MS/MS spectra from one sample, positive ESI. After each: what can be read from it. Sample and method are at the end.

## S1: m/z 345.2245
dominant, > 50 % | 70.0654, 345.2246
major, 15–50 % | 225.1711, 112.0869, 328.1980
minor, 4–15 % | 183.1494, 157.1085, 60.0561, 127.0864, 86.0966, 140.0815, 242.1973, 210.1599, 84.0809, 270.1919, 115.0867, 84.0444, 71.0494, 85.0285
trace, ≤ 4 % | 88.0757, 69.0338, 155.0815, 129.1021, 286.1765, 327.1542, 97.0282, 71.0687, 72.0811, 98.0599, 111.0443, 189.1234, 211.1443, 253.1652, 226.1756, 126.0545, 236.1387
Mass differences fit NH3 to 328.1980. Main product ions: 328.1980 C14H26N5O4+, 225.1711 C11H21N4O+, 183.1494 C10H19N2O+, 157.1085 C6H13N4O+, 112.0869 C5H10N3+, 70.0654 C4H8N+. [M+H]+ of C14H28N6O4; a weak lead is Arg-Leu-Gly, CC(C)CC(NC(=O)C(N)CCCN=C(N)N)C(=O)NCC(=O)O or something close to it. Retention 23 s.
Candidates for C14H28N6O4 [M+H]+, with the chance of each: Arg-Leu-Gly, CC(C)CC(NC(=O)C(N)CCCN=C(N)N)C(=O)NCC(=O)O: 0.19; Arg-Ile-Gly, CCC(C)C(NC(=O)C(N)CCCN=C(N)N)C(=O)NCC(=O)O: 0.08; none of these: 0.73

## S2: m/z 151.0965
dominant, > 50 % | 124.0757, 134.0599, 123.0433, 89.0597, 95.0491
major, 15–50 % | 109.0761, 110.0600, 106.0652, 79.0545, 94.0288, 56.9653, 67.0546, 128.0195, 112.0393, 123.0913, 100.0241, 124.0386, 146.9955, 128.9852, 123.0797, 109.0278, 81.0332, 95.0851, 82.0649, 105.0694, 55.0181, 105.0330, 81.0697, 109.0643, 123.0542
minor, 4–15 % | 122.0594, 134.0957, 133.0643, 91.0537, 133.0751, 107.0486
Best ion formula, uncertain: C6H15O4+. A better scan would help confirm this. Retention 24 s.

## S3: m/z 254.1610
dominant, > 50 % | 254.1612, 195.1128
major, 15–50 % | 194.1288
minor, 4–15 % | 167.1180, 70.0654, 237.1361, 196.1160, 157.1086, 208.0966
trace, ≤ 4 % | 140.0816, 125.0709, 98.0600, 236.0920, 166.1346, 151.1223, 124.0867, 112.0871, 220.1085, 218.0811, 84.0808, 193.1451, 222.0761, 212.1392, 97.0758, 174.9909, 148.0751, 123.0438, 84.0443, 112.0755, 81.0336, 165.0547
Assigned ions: 195.1128 C10H15N2O2+, 194.1288 C10H16N3O+, 167.1180 C9H15N2O+, 70.0654 C4H8N+. [M+H]+ of C11H19N5O2; a weak lead is Verpacamide A, NC(N)=NCCCC1NC(=O)C2CCCN2C1=O or something close to it. Likely class: Carboxylic acids and derivatives. Retention 24 s.
Candidates for C11H19N5O2 [M+H]+, with the chance of each: Verpacamide A, NC(N)=NCCCC1NC(=O)C2CCCN2C1=O: 0.59; none of these: 0.41

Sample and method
Source: Homo sapiens
Acquired on: Q Exactive
Sample metadata: time: waking; material: saliva; extract: 80% methanol
Data set: SEED - Saliva Dataset
Accession: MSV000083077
